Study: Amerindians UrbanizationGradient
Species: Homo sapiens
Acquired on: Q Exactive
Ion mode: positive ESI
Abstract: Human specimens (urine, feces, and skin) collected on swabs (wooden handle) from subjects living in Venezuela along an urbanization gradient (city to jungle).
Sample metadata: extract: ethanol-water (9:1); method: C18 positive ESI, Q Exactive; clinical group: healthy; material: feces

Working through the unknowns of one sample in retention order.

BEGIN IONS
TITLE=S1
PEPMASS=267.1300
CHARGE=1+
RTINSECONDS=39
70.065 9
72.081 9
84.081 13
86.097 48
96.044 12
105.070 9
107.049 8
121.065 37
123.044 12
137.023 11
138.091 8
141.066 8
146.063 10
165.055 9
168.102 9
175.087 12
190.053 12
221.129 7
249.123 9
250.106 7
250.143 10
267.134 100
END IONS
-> Small ions: 141.066 C6H9N2O2+, 86.097 C5H12N+, 84.081 C5H10N+, 72.081 C4H10N+, 70.065 C4H8N+. Formula candidates: C8H19N4O6+ (64% of fragment height). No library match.

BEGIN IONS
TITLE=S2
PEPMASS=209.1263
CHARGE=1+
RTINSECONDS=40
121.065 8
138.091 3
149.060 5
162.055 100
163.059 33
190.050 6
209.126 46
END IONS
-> Tentative composition C9H18N2NaO2+. Another ion of the same compound would help confirm this. Some main peaks are unassigned, so the spectrum may be mixed.

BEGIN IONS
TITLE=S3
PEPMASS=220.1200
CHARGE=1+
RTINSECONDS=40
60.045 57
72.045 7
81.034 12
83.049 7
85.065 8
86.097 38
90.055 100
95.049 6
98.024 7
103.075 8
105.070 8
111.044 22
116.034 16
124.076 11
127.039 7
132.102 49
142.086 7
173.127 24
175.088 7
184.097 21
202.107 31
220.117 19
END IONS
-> Small ions: 90.055 C3H8NO2+, 86.097 C5H12N+, 72.045 C3H6NO+, 60.045 C2H6NO+. No formula scored well. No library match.

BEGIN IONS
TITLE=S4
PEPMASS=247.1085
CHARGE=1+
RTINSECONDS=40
56.050 23 C3H6N+
61.011 7
70.065 23 C4H8N+
72.081 7 C4H10N+
84.081 8 C5H10N+
86.097 22
87.055 6 C3H7N2O+
104.053 64
113.071 6 C5H9N2O+
114.066 32
116.071 100 C5H10NO2+
132.102 9
141.102 7
159.077 16 C6H11N2O3+ (C7H4 lost)
162.055 14 C9H8NO2+ (C4H7NO lost)
166.086 11 C9H12NO2+ (C4H3NO lost)
199.108 7
201.102 13 C12H13N2O+ (CH2O2 lost)
201.124 8
212.092 8
229.119 7
247.109 45 C13H15N2O3+ (precursor)
END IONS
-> Tentative composition C13H15N2O3+. This scan alone may not settle the call. (p = 0.50).
Chance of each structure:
  Antineoplaston A10, O=C1CCC(NC(=O)Cc2ccccc2)C(=O)N1 as [M+H]+ (0.25)
  Phenylacetylglutamine, NC(=O)CCC(NC(=O)Cc1ccccc1)C(=O)O as [M+H-H2O]+ (0.19)
  other (0.56)

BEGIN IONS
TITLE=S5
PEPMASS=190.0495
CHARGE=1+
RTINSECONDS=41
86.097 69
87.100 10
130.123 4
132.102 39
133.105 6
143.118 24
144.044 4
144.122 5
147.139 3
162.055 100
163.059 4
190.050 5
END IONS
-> Ion C10H8NO3+, likely [M+H]+ of C10H7NO3; structure open. Some main peaks are unassigned, so the spectrum may be mixed.

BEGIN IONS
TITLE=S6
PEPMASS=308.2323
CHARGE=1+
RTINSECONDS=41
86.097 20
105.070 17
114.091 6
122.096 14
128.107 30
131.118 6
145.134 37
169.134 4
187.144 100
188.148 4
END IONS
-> Formula candidates: C17H30N3O2+ (94% of fragment height). Under C17H30N3O2+: main product ions: 187.144 C9H19N2O2+, 169.134 C9H17N2O+, 145.134 C7H17N2O+, 131.118 C6H15N2O+, 128.107 C7H14NO+, 122.096 C8H12N+, 114.091 C6H12NO+, 105.070 C8H9+, 86.097 C5H12N+. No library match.

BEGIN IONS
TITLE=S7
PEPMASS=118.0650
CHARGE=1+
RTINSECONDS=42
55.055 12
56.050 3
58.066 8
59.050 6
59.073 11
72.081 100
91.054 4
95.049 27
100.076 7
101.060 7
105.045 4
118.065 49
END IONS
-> Tentative composition C8H8N+.

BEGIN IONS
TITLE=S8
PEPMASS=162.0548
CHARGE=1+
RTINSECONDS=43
56.965 1
71.049 1
72.081 1
73.084 1
84.960 3
90.055 1
91.058 1
95.060 1
101.079 1
105.070 11
116.049 2 C8H6N+ (CH2O2 lost)
122.096 2
127.075 1
134.060 3 C8H8NO+ (CO lost)
139.982 1
143.090 1
144.044 14 C9H6NO+ (H2O lost)
145.048 1
151.025 1
162.055 100 C9H8NO2+ (precursor)
END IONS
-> Ion C9H8NO2+, likely [M+H]+ of C9H7NO2; structure open. This scan alone may not settle the call. (p = 0.92)

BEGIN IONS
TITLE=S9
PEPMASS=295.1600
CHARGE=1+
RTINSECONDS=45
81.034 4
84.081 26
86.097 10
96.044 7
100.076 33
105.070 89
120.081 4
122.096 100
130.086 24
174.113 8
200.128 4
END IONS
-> Small ions: 122.096 C8H12N+, 86.097 C5H12N+, 84.081 C5H10N+. No formula scored well. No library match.

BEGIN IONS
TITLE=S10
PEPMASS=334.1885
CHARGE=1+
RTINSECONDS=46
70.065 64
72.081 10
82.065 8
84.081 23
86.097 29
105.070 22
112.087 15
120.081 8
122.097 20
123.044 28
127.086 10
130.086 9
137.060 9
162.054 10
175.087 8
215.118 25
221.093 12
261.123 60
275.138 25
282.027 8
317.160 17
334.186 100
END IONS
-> Small ions: 122.097 C8H12N+, 120.081 C8H10N+, 105.070 C8H9+, 86.097 C5H12N+, 84.081 C5H10N+, 82.065 C5H8N+, 72.081 C4H10N+, 70.065 C4H8N+. No formula scored well. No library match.

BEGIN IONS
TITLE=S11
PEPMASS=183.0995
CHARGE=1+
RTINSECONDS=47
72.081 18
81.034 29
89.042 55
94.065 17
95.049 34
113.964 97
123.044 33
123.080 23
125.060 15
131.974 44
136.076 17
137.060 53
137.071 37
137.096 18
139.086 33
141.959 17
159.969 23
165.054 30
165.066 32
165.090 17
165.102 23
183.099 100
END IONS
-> Tentative composition C6H11N6O+.

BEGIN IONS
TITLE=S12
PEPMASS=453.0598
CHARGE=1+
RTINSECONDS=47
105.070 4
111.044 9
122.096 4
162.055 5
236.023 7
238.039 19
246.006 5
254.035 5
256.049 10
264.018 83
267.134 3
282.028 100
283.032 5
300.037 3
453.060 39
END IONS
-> Formula candidates: C18H17N2O10S+ (97% of fragment height). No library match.

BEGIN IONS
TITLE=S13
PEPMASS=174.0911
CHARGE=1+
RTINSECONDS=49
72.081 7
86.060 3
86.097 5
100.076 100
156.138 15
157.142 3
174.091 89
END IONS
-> Tentative composition C11H12NO+. This scan alone may not settle the call.

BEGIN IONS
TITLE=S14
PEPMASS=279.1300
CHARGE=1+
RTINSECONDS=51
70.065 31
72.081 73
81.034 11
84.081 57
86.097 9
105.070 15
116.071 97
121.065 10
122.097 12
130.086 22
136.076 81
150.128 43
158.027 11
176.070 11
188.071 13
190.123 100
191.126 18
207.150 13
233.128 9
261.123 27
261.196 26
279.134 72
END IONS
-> Small ions: 150.128 C10H16N+, 122.097 C8H12N+, 116.071 C5H10NO2+, 105.070 C8H9+, 86.097 C5H12N+, 84.081 C5H10N+, 81.034 C5H5O+, 72.081 C4H10N+, 70.065 C4H8N+. No formula scored well. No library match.

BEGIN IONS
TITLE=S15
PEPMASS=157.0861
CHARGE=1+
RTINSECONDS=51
55.018 6 C3H3O+
55.055 4 C4H7+
56.965 5
69.070 7 C5H9+ (C3H4O3 lost)
72.081 5
83.013 5 C4H3O2+ (C4H10O lost)
83.086 4 C6H11+ (C2H2O3 lost)
84.081 5
87.044 5 C4H7O2+ (C4H6O lost)
93.070 8 C7H9+ (CH2O2 + H2O lost)
97.065 100 C6H9O+ (C2H4O2 lost)
100.076 20
111.044 5 C6H7O2+ (C2H6O lost)
111.081 27 C7H11O+ (CH2O2 lost)
112.076 48
125.003 9
131.040 6
139.075 28 C8H11O2+ (H2O lost)
140.107 5
145.037 18
154.042 5
157.086 15 C8H13O3+ (precursor)
END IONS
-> Ion C8H13O3+, likely [M+H]+ of C8H12O3; structure open. (p = 0.85).
Chance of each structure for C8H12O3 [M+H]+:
  6-(2-oxopropyl)oxan-2-one, CC(=O)CC1CCCC(=O)O1 (0.14)
  5-butanoyloxolan-2-one, CCCC(=O)C1CCC(=O)O1 (0.08)
  3-(3-oxobutyl)oxolan-2-one, CC(=O)CCC1CCOC1=O (0.04)
  other (0.74)

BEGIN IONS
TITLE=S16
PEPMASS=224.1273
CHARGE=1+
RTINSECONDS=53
105.070 9 C8H9+
120.081 53 C8H10N+
121.065 100 C8H9O+
123.044 16 C7H7O2+
136.076 9 C8H10NO+ (C4H8O2 lost)
146.063 18
152.071 22 C8H10NO2+ (C4H8O lost)
160.112 33 C11H14N+ (CH2O2 + H2O lost)
161.060 48 C10H9O2+ (C2H9NO lost)
162.055 13 C9H8NO2+ (C3H10O lost)
163.039 16
165.054 9 C9H9O3+ (C3H9N lost)
166.086 28 C9H12NO2+ (C3H6O lost)
177.055 13
178.122 40 C11H16NO+ (CH2O2 lost)
179.070 15 C10H11O3+ (C2H7N lost)
206.081 17
206.117 23 C12H16NO2+ (H2O lost)
207.065 25
207.113 19
207.150 13
224.128 59 C12H18NO3+ (precursor)
END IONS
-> Tentative composition C12H18NO3+. (p = 0.82)

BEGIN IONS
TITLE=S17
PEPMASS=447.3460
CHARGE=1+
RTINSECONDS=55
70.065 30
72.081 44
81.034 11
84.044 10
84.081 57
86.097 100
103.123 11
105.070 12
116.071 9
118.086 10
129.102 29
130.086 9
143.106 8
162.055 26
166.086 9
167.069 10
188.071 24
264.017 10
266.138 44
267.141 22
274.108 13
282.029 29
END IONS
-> Small ions: 118.086 C5H12NO2+, 116.071 C5H10NO2+, 105.070 C8H9+, 103.123 C5H15N2+, 86.097 C5H12N+, 84.081 C5H10N+, 84.044 C4H6NO+, 81.034 C5H5O+, 72.081 C4H10N+, 70.065 C4H8N+. No formula scored well. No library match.

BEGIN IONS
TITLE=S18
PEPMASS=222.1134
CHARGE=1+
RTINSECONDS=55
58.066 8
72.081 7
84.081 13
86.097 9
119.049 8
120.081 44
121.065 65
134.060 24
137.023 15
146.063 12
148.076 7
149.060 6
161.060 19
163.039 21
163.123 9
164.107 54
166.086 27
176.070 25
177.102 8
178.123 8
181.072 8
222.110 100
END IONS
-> Mass differences fit C3H9N to 163.039. Formula candidates: C12H16NO3+ (85% of fragment height). Top candidate: [M+H]+ of C12H15NO3. Under C12H16NO3+: assigned ions: 178.123 C11H16NO+, 176.070 C10H10NO2+, 166.086 C9H12NO2+, 164.107 C10H14NO+, 163.039 C9H7O3+, 161.060 C10H9O2+, 149.060 C9H9O2+, 148.076 C9H10NO+, 137.023 C7H5O3+, 134.060 C8H8NO+, 121.065 C8H9O+, 120.081 C8H10N+, 119.049 C8H7O+, 86.097 C5H12N+, 84.081 C5H10N+, 72.081 C4H10N+, 58.066 C3H8N+. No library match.

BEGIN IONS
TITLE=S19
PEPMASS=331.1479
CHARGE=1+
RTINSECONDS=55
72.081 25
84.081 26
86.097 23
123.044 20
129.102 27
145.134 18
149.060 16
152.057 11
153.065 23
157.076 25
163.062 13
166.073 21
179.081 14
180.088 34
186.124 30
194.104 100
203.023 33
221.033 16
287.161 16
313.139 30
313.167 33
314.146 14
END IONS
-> Mass differences fit H2O to 313.139. Small ions: 157.076 C10H9N2+, 86.097 C5H12N+, 84.081 C5H10N+, 72.081 C4H10N+. No formula scored well. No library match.

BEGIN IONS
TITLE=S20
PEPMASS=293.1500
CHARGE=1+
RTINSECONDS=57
70.065 27 C4H8N+
72.081 12 C4H10N+
81.034 11 C5H5O+
83.049 8 C5H7O+
84.081 22 C5H10N+
86.097 12 C5H12N+
95.049 4 C6H7O+
96.044 25 C5H6NO+
103.039 4 C4H7O3+
114.055 36 C5H8NO2+
116.071 21 C5H10NO2+
120.081 7 C8H10N+
123.044 7 C7H7O2+
130.086 11 C6H12NO2+
152.107 4 C9H14NO+
165.055 4 C9H9O3+
167.082 22 C8H11N2O2+
171.085 8
180.090 5 C9H12N2O2+•
246.134 5
248.092 5 C13H14NO4+ (C2H7N lost)
293.150 100 C15H21N2O4+ (precursor)
END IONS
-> Tentative composition C15H21N2O4+. This scan alone may not settle the call. (p = 0.77)

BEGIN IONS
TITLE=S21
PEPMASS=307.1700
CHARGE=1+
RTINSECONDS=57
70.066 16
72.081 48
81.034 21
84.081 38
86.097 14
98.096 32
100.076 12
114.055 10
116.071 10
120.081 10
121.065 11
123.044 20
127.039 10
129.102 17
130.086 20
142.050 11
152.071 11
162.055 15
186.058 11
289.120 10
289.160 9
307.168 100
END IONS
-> Mass differences fit H2O to 289.160. Small ions: 120.081 C8H10N+, 116.071 C5H10NO2+, 114.055 C5H8NO2+, 98.096 C6H12N+, 86.097 C5H12N+, 84.081 C5H10N+, 81.034 C5H5O+, 72.081 C4H10N+, 70.066 C4H8N+. Formula candidates: C13H27N2O4S+ (92% of fragment height). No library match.

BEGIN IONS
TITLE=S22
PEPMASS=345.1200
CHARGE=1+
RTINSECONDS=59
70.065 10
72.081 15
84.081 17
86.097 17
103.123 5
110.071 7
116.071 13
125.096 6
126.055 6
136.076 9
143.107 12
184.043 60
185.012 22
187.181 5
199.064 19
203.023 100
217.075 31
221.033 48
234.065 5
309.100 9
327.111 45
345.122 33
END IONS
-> Mass differences fit H2O to 327.111. Formula candidates: C14H22N2O6P+ (94% of fragment height). Top candidate: [M+H]+ of C14H21N2O6P. Under C14H22N2O6P+: fragments: 327.111 C14H20N2O5P+, 309.100 C14H18N2O4P+, 221.033 C6H10N2O5P+, 217.075 C8H14N2O3P+, 203.023 C6H8N2O4P+, 185.012 C6H6N2O3P+, 143.107 C8H15O2+, 136.076 C8H10NO+, 126.055 C6H8NO2+, 125.096 C8H13O+, 116.071 C5H10NO2+, 103.123 C5H15N2+, 86.097 C5H12N+, 84.081 C5H10N+, 72.081 C4H10N+, 70.065 C4H8N+. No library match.
